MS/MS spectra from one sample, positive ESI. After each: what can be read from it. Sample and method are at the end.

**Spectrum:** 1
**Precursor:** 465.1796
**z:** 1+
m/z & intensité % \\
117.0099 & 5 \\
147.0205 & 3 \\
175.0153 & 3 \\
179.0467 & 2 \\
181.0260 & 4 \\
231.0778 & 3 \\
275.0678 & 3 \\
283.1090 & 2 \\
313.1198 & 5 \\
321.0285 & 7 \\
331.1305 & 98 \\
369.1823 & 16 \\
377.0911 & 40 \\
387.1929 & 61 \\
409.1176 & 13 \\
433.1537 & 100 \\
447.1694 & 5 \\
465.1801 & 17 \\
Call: Losses from the precursor: CH4O to 433.1537, C4H8 to 409.1176. Ranked ion formulas (unconfirmed): C20H35O8P2+ 0.68. The first would be C20H34O8P2 as [M+H]+. If C20H35O8P2+: peaks explained: 447.1694 C20H33O7P2+, 433.1537 C19H31O7P2+, 409.1176 C16H27O8P2+, 377.0911 C15H23O7P2+, 369.1823 C19H30O5P+, 321.0285 C11H15O7P2+, 313.1198 C15H22O5P+, 181.0260 C5H10O5P+. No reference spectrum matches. Retention 4.5 min.

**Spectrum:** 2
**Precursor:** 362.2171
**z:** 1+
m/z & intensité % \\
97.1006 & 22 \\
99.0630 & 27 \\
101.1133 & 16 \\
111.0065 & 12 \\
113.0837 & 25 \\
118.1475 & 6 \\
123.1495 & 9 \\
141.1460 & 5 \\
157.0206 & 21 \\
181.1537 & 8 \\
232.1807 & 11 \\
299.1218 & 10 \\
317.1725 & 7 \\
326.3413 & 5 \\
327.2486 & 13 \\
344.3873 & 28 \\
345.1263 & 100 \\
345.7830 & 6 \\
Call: Composition C17H32NO7+; not identified further. This scan alone may not settle the call. Retention 4.3 min.

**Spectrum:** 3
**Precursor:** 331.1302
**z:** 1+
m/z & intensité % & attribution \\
101.0595 & 6 & C5H9O2+ \\
175.0155 & 63 & C6H8O4P+ \\
181.0260 & 2 &  \\
227.0468 & 6 & C10H12O4P+ \\
231.0780 & 21 & C10H16O4P+ \\
275.0677 & 19 & C11H16O6P+ \\
331.1305 & 100 & precursor \\
Call: Best ion formula, uncertain: C15H24O6P+. Retention 4.7 min.
Possible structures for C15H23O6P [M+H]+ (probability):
0.15 CCCCOP(=O)(OCC1(CO)COC1)Oc1ccccc1 (in silico)
0.85 other

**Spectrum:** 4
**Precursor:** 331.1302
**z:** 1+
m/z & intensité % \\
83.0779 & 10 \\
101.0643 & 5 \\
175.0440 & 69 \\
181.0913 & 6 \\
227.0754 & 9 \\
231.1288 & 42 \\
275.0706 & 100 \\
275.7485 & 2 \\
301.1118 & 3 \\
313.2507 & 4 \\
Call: Best ion formula, uncertain: C18H15N6O+. May be an in-source fragment. Much of the strong signal is not assigned to this ion. Retention 4.7 min.

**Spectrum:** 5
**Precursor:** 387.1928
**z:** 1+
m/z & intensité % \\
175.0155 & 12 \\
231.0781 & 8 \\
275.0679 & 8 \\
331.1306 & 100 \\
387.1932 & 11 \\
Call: Losses from the precursor: C4H8 to 331.1306. Ranked ion formulas (unconfirmed): C19H32O6P+ 0.46. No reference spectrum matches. Retention 4.4 min.

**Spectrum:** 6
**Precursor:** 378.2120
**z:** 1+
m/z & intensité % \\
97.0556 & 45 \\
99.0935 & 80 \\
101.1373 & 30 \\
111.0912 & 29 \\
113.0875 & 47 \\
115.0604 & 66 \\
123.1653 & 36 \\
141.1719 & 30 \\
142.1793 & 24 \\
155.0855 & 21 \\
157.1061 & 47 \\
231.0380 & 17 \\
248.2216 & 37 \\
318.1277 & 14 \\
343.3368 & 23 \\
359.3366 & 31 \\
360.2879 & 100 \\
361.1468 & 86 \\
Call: Best ion formula, uncertain: C17H32NO8+. This scan alone may not settle the call. Much of the strong signal is not assigned to this ion. Retention 4.7 min.

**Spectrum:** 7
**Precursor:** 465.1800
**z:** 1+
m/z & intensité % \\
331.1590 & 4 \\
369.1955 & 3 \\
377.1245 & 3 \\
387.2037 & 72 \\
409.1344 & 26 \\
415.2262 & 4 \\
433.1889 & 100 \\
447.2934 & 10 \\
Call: Ranked ion formulas (unconfirmed): C21H29N4O6S+ 0.17. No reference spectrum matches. Retention 4.7 min.

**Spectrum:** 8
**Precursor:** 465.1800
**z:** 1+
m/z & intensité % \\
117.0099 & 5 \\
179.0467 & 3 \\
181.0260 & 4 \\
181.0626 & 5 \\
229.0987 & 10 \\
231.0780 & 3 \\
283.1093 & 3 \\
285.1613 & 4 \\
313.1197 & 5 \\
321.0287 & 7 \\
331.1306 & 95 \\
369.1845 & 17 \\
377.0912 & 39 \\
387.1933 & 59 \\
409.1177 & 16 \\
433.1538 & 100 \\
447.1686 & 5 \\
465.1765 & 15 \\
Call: Losses from the precursor: CH4O to 433.1538, C4H8 to 409.1177. No formula scored well. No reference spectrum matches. Retention 4.7 min.

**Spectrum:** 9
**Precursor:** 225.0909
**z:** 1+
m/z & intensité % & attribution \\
105.0334 & 6 & C7H5O+ \\
165.0701 & 24 & C13H9+ \\
197.0962 & 100 & C14H13O+ \\
225.0912 & 61 & precursor \\
Call: Tentatively methyl 2-hydroxy-2,2-diphenylacetate, COC(=O)C(O)(c1ccccc1)c1ccccc1 (C15H14O3, [M+H-H2O]+). Retention 4.3 min.
Possible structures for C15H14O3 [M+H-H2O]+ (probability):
0.69 methyl 2-hydroxy-2,2-diphenylacetate, COC(=O)C(O)(c1ccccc1)c1ccccc1
0.31 other

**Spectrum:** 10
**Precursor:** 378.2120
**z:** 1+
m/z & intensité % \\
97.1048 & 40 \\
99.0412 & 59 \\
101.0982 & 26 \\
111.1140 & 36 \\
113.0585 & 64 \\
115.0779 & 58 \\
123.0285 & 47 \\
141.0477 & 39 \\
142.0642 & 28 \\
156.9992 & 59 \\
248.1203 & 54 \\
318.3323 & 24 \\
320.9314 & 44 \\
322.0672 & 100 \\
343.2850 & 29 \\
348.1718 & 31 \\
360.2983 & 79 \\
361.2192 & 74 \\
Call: Best ion formula, uncertain: C17H32NO8+. This scan alone may not settle the call. Much of the strong signal is not assigned to this ion. Retention 4.5 min.

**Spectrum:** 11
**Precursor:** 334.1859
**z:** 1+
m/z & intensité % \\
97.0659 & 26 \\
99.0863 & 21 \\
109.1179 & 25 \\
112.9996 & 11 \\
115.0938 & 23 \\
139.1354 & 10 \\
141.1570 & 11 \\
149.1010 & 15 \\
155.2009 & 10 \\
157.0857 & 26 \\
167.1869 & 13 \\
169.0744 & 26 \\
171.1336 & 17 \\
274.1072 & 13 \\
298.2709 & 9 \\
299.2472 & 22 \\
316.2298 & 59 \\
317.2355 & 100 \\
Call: Composition C15H28NO7+; not identified further. This scan alone may not settle the call. Much of the strong signal is not assigned to this ion. Retention 4.4 min.

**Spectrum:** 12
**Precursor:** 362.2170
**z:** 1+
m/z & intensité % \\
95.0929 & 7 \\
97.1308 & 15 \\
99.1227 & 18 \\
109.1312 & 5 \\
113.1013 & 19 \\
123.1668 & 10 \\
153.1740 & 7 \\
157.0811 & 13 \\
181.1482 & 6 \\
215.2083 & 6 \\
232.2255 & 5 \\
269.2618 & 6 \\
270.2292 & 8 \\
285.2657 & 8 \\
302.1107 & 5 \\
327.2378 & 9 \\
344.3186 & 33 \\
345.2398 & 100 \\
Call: Composition C17H32NO7+; not identified further. This scan alone may not settle the call. Much of the strong signal is not assigned to this ion. Retention 4.5 min.

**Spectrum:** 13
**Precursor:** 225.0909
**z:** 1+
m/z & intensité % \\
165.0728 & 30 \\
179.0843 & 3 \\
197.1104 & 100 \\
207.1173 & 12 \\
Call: Composition C15H13O2+; not identified further. This scan alone may not settle the call. Much of the strong signal is not assigned to this ion. Retention 4.3 min.

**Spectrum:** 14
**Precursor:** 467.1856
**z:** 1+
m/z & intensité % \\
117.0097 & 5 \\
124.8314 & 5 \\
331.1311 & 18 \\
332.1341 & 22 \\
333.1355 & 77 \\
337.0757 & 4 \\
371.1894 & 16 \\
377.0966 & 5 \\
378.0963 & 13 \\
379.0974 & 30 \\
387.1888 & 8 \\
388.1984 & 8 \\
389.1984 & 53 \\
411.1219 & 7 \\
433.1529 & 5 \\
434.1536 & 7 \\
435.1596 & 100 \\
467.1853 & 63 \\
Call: Losses from the precursor: CH4O to 435.1596. No formula scored well. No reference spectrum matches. Retention 4.5 min.

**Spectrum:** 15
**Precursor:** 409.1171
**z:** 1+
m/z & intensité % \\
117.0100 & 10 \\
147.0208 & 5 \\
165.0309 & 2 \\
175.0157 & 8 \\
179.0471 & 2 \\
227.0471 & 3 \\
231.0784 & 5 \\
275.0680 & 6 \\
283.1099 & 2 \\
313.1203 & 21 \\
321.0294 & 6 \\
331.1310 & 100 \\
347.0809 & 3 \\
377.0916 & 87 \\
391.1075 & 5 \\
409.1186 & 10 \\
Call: Reads as metal adduct ion. Retention 4.3 min.

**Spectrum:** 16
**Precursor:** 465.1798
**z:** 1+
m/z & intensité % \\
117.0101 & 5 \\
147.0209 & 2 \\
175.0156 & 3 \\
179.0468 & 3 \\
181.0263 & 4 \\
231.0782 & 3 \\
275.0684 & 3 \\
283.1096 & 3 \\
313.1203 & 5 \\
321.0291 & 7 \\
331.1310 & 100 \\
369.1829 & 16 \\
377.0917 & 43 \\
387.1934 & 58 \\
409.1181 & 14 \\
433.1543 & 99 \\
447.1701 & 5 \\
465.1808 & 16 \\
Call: Losses from the precursor: CH4O to 433.1543, C4H8 to 409.1181. Ranked ion formulas (unconfirmed): C20H35O8P2+ 0.56. The first would be C20H34O8P2 as [M+H]+. If C20H35O8P2+: fragments: 447.1701 C20H33O7P2+, 433.1543 C19H31O7P2+, 409.1181 C16H27O8P2+, 377.0917 C15H23O7P2+, 369.1829 C19H30O5P+, 321.0291 C11H15O7P2+, 313.1203 C15H22O5P+, 181.0263 C5H10O5P+. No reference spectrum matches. Retention 4.3 min.

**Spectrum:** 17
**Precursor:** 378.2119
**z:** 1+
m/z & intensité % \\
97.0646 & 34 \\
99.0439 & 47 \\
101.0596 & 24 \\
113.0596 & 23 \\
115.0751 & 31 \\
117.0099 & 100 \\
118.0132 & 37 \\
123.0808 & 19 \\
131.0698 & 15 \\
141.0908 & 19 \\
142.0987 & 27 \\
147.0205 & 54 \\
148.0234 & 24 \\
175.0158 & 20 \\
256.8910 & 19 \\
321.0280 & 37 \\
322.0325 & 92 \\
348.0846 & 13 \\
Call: Best ion formula, uncertain: C17H32NO8+. This scan alone may not settle the call. Retention 4.3 min.

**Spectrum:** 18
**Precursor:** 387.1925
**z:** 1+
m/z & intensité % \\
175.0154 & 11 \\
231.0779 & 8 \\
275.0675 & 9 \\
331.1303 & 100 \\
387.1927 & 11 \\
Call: Losses from the precursor: C4H8 to 331.1303. Ranked ion formulas (unconfirmed): C19H32O6P+ 0.58; C24H28NaO3+ 0.09. If C19H32O6P+: peaks explained: 331.1303 C15H24O6P+, 275.0675 C11H16O6P+, 231.0779 C10H16O4P+, 175.0154 C6H8O4P+. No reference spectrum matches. Retention 4.7 min.

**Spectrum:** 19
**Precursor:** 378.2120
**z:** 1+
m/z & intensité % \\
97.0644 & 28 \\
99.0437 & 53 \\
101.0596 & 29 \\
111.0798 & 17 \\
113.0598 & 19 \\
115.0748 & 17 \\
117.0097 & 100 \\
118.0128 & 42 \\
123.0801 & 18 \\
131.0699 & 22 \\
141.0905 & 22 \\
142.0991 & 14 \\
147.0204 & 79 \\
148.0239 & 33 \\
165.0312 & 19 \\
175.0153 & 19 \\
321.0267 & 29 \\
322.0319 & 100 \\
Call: Best ion formula, uncertain: C17H32NO8+. This scan alone may not settle the call. Retention 4.5 min.

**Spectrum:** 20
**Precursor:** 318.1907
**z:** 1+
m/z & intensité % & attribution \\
95.0851 & 6 & C7H11+ \\
97.0645 & 42 & C6H9O+ \\
99.0438 & 100 & C5H7O2+ \\
101.0595 & 17 & C5H9O2+ \\
109.0647 & 6 & C7H9O+ \\
111.0442 & 5 & C6H7O2+ \\
113.0597 & 12 & C6H9O2+ \\
115.0751 & 36 & C6H11O2+ \\
123.0807 & 8 & C8H11O+ \\
125.0596 & 4 & C7H9O2+ \\
127.0755 & 6 & C7H11O2+ \\
137.0968 & 3 &  \\
139.0748 & 3 &  \\
141.0910 & 9 & C8H13O2+ \\
145.0499 & 4 & C6H9O4+ \\
157.0859 & 38 & C8H13O3+ \\
165.0908 & 4 & C10H13O2+ \\
169.0860 & 4 & C9H13O3+ \\
Call: Ion C15H28NO6+, likely [M+NH4]+ of C15H24O6; structure open. Retention 4.6 min.
Possible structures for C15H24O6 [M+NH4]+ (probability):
0.11 CC=COC1C(C2COC(C)(C)O2)OC2OC(C)(C)OC21
0.89 other

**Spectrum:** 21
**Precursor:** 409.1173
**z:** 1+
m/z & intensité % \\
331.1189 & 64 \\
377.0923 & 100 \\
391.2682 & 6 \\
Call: Reads as metal adduct ion. This scan alone may not settle the call. Retention 4.4 min.

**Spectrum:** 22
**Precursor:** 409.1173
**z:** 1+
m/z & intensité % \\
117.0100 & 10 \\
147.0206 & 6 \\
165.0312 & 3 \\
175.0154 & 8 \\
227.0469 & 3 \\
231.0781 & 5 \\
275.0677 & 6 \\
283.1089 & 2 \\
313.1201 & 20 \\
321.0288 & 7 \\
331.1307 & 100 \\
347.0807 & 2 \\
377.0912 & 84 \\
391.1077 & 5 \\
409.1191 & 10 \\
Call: Reads as metal adduct ion. Retention 4.4 min.

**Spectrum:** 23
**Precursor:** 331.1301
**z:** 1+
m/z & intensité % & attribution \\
101.0596 & 6 & C5H9O2+ \\
175.0155 & 60 & C6H8O4P+ \\
181.0261 & 2 &  \\
227.0469 & 5 & C10H12O4P+ \\
231.0781 & 20 & C10H16O4P+ \\
275.0679 & 19 & C11H16O6P+ \\
331.1306 & 100 & precursor \\
Call: Best ion formula, uncertain: C15H24O6P+. Retention 4.5 min.
Possible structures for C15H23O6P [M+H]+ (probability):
0.15 CCCCOP(=O)(OCC1(CO)COC1)Oc1ccccc1 (in silico)
0.85 other

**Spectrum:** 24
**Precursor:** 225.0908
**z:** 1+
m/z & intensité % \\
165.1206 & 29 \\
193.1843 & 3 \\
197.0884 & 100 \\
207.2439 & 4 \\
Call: Composition C15H13O2+; not identified further. This scan alone may not settle the call. Much of the strong signal is not assigned to this ion. Retention 4.5 min.

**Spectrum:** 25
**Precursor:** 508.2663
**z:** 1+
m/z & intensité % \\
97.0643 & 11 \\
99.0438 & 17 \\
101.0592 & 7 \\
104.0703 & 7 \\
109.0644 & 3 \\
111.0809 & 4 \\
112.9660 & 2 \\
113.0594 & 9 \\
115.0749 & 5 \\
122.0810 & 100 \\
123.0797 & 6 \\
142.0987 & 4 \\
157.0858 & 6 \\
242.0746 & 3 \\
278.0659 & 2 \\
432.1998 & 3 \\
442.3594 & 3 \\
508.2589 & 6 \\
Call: Fragments with one fitting formula: 157.0858 C8H13O3+, 122.0810 C4H12NO3+, 113.0594 C6H9O2+, 104.0703 C4H10NO2+, 99.0438 C5H7O2+. No formula scored well. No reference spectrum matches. Retention 4.7 min.

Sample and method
Species: Homo sapiens
Acquired on: LTQ Velos ETD
Run details: clinical group: reference population, no known metabolic disease; material: blood plasma; method: LC-MS/MS lipidomics positive mode
Dataset: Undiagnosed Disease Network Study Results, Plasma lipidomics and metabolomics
